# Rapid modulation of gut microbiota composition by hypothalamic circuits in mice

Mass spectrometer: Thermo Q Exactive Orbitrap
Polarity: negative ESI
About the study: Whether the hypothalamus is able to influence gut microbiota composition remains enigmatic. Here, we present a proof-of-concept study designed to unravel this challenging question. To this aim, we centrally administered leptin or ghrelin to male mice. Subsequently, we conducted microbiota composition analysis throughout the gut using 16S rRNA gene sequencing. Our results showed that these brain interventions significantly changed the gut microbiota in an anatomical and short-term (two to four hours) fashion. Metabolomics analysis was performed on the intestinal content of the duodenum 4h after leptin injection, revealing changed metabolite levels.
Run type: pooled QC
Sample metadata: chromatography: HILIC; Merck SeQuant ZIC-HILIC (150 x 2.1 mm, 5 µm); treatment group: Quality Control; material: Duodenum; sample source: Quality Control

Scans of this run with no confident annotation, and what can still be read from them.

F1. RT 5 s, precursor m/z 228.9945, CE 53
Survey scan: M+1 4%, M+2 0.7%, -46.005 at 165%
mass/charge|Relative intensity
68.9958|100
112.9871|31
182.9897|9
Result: Tentative composition C4H3F6O4-.
Peaks:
  68.9958: CF3-
  182.9897: C3HF6O2- (CH2O2 lost)

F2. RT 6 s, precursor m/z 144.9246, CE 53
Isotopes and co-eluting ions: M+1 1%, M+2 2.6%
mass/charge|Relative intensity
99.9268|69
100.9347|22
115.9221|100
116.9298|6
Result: Reads as inorganic or metal-containing ion.

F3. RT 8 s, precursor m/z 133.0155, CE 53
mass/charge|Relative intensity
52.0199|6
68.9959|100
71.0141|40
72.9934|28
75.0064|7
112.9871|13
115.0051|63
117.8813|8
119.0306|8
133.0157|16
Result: Tentative composition C5HN4O-. A better scan would help confirm this. Much of the strong signal is not assigned to this ion. The spectrum may be mixed.

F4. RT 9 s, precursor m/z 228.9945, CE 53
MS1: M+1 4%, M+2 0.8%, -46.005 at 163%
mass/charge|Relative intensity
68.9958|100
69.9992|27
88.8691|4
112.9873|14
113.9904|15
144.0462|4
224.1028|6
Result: Composition C4H3F6O4-; not identified further. Likely class: Organooxygen compounds. A better scan would help confirm this.
Peaks:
  68.9958: CF3-

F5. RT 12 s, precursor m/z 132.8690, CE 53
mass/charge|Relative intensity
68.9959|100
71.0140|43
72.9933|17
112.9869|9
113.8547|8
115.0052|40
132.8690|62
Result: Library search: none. No confident formula. The spectrum may be mixed.

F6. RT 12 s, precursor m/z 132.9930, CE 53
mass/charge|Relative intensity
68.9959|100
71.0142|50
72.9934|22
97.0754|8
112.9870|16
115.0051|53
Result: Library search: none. No confident formula. Small ions: 71.0142 C3H3O2-. The spectrum may be mixed.

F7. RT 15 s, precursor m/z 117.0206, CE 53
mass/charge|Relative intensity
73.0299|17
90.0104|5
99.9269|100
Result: Reads as inorganic or metal-containing ion. A better scan would help confirm this. The spectrum may be mixed.

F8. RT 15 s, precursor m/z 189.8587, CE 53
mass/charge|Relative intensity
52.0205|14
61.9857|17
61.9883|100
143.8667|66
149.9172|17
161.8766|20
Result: Reads as inorganic or metal-containing ion.
